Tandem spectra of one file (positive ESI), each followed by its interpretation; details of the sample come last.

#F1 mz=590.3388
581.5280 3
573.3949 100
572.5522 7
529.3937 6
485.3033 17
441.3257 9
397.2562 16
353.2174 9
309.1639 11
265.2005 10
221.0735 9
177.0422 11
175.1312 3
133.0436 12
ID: The ion is C25H52NO14+. A better scan would help confirm this. Some main peaks are unassigned, so the spectrum may be mixed. It comes off at 4.4 min.

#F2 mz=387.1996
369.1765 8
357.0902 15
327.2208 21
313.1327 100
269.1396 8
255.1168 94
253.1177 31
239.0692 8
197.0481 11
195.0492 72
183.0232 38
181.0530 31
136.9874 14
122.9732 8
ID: Best ion formula, uncertain: C17H32NaO8+. A better scan would help confirm this. Some main peaks are unassigned, so the spectrum may be mixed. It comes off at 4.4 min.

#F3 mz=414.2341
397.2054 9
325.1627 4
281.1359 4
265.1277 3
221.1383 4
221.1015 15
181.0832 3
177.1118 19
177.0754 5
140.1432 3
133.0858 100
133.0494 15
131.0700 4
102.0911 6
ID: Formula candidates: C17H36NO10+ 0.52. Under C17H36NO10+: assigned ions: 397.2054 C17H33O10+, 221.1015 C9H17O6+, 177.1118 C8H17O4+, 177.0754 C7H13O5+, 133.0858 C6H13O3+, 133.0494 C5H9O4+, 131.0700 C6H11O3+. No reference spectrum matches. It comes off at 4.3 min.

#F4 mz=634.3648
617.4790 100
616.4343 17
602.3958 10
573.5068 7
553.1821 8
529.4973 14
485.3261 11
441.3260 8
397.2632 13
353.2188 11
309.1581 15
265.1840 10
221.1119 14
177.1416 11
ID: The ion is C27H56NO15+. A better scan would help confirm this. Some main peaks are unassigned, so the spectrum may be mixed. It comes off at 4.6 min.

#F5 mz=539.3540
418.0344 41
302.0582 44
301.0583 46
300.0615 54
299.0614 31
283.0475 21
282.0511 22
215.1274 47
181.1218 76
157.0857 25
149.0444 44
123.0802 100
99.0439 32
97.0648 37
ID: No confident formula. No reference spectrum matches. It comes off at 4.6 min.

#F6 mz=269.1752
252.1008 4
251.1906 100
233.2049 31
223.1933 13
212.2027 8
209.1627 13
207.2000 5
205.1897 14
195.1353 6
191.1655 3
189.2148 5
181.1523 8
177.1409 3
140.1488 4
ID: The ion is C15H25O4+. A better scan would help confirm this. Some main peaks are unassigned, so the spectrum may be mixed. It comes off at 4.7 min.

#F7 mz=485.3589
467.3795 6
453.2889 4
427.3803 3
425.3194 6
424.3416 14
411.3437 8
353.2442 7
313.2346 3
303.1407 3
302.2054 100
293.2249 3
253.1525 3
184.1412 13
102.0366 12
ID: The ion is C26H49N2O6+. A better scan would help confirm this. Some main peaks are unassigned, so the spectrum may be mixed. It comes off at 5.3 min.

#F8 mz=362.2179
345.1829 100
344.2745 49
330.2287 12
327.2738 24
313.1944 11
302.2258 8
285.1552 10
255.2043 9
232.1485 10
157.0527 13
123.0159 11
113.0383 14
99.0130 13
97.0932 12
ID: Best ion formula, uncertain: C17H32NO7+. A better scan would help confirm this. Some main peaks are unassigned, so the spectrum may be mixed. It comes off at 5.6 min.

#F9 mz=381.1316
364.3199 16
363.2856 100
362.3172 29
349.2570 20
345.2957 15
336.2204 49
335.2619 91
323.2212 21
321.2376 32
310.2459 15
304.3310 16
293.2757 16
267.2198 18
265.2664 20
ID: Best ion formula, uncertain: C20H22NaO6+. A better scan would help confirm this. It comes off at 5.9 min.

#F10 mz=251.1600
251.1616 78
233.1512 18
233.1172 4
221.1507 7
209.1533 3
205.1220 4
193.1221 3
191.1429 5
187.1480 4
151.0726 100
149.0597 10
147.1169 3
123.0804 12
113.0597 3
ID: Best ion formula, uncertain: C10H23N2O5+. This spectrum alone may not be enough to confirm it. Confidence 0.72. It comes off at 5.2 min.
Assigned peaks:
  m/z 251.1616 precursor
  m/z 233.1512 C10H21N2O4+ (H2O lost)
  m/z 221.1507 C9H21N2O4+ (CH2O lost)
  m/z 151.0726 C4H11N2O4+
  m/z 123.0804 C8H11O+

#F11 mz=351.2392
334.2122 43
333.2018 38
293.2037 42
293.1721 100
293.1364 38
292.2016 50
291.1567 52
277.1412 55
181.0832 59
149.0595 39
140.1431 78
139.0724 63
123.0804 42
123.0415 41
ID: Mass differences fit NH3 to 334.2122. By mass alone: 140.1431 C9H18N+. No confident formula. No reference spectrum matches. It comes off at 5.5 min.

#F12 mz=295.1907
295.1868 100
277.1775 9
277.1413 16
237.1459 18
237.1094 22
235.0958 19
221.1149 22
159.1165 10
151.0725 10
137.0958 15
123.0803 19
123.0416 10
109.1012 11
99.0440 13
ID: Best ion formula, uncertain: C17H27O4+. A better scan would help confirm this. It comes off at 4.6 min.

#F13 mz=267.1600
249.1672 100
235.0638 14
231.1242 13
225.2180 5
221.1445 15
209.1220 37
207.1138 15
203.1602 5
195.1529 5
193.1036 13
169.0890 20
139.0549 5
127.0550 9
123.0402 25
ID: The ion is C15H23O4+. A better scan would help confirm this. Some main peaks are unassigned, so the spectrum may be mixed. It comes off at 4.9 min.

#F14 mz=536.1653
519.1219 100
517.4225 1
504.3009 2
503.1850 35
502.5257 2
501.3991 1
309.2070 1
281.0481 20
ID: Reads as siloxane background ion. A better scan would help confirm this. Confidence 0.93. It comes off at 5.3 min.

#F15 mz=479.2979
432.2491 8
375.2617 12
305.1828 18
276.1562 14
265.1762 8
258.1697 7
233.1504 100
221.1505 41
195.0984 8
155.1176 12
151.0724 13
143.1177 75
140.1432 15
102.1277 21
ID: Best ion formula, uncertain: C27H43O7+. A better scan would help confirm this. Some main peaks are unassigned, so the spectrum may be mixed. It comes off at 5.6 min.

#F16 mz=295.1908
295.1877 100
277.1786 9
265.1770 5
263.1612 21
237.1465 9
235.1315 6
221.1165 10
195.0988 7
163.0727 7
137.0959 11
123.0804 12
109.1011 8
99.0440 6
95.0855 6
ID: C17H27O4+; most likely C17H26O4 as [M+H]+. No structure assigned. Confidence 0.75. It comes off at 5.7 min.
Assigned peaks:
  m/z 295.1877 precursor
  m/z 277.1786 C17H25O3+ (H2O lost)
  m/z 237.1465 C14H21O3+ (C3H6O lost)
  m/z 235.1315 C14H19O3+ (C3H8O lost)
  m/z 221.1165 C13H17O3+ (C4H10O lost)
  m/z 137.0959 C9H13O+
  m/z 123.0804 C8H11O+
  m/z 109.1011 C8H13+
  m/z 99.0440 C5H7O2+
  m/z 95.0855 C7H11+

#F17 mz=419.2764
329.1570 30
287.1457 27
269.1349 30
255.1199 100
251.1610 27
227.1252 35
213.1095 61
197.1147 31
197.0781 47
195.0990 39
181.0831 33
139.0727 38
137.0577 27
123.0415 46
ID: No confident formula. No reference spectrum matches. It comes off at 4.7 min.

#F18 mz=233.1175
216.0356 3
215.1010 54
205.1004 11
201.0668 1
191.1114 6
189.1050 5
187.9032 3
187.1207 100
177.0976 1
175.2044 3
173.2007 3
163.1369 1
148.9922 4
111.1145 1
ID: The ion is C14H17O3+. A better scan would help confirm this. Some main peaks are unassigned, so the spectrum may be mixed. It comes off at 5.9 min.

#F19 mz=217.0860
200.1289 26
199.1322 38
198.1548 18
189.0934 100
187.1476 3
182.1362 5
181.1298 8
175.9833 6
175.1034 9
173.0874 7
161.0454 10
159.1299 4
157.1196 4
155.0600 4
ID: The ion is C13H13O3+. A better scan would help confirm this. It comes off at 5.5 min.

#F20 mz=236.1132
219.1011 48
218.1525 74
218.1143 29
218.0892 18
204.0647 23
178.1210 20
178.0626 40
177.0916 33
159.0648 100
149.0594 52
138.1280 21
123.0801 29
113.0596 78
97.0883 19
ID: Best ion formula, uncertain: C9H18NO6+. A better scan would help confirm this. It comes off at 4.9 min.

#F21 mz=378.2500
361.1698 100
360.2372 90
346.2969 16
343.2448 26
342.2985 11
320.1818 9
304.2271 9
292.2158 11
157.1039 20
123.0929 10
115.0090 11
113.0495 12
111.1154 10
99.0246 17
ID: By mass alone: 123.0929 C7H11N2+, 111.1154 C8H15+. No confident formula. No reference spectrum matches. It comes off at 5.4 min.

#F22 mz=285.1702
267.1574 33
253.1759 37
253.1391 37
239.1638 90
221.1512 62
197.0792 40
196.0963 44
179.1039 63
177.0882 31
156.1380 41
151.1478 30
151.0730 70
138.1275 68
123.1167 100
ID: Best ion formula, uncertain: C15H25O5+. A better scan would help confirm this. It comes off at 4.5 min.

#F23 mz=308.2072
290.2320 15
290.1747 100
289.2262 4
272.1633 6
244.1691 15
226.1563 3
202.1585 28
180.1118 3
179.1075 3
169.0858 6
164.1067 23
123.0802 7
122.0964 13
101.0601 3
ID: By mass alone: 122.0964 C8H12N+. Formula candidates: C14H30NO6+ 0.23. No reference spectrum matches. It comes off at 5.5 min.

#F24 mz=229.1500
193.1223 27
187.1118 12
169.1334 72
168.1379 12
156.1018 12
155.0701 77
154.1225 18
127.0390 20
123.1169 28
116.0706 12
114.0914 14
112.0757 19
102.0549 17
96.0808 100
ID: By mass alone: 96.0808 C6H10N+. No confident formula. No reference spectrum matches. It comes off at 4.8 min.

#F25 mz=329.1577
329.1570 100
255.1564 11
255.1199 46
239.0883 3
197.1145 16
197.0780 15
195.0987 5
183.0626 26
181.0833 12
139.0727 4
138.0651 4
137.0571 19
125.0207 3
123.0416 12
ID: Mass differences fit C2H2O3 to 255.1564, C5H8O4 to 197.1145. Formula candidates: C14H26NaO7+ 0.09. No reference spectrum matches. It comes off at 4.4 min.

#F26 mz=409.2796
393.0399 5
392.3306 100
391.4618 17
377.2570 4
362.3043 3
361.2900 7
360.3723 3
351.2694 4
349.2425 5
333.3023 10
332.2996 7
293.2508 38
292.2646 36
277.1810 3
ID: Best ion formula, uncertain: C21H37N4O4+. Another ion of the same compound would help confirm this. Some main peaks are unassigned, so the spectrum may be mixed. It comes off at 6.0 min.

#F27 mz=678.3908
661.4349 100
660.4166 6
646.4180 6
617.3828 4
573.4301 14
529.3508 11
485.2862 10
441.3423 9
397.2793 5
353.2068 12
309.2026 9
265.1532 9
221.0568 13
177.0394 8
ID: The ion is C29H60NO16+. A better scan would help confirm this. Some main peaks are unassigned, so the spectrum may be mixed. It comes off at 4.5 min.

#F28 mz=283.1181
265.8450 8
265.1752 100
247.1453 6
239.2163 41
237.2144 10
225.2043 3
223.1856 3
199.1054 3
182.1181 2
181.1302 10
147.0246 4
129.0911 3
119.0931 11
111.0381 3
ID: Best ion formula, uncertain: C14H19O6+. A better scan would help confirm this. Some main peaks are unassigned, so the spectrum may be mixed. It comes off at 6.0 min.

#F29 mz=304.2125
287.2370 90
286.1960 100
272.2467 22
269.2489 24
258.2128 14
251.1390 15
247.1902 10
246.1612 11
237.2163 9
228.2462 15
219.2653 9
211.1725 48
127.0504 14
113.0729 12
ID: No confident formula. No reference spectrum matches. It comes off at 5.8 min.

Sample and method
Organism or sample type: Homo sapiens
Instrument: LTQ Orbitrap Velos
Run details: time: 12 h; method: lipidomics LC-MS/MS, HSST3 column, positive mode; treatment: icMERS-CoV infection; material: primary lung fibroblasts
Title: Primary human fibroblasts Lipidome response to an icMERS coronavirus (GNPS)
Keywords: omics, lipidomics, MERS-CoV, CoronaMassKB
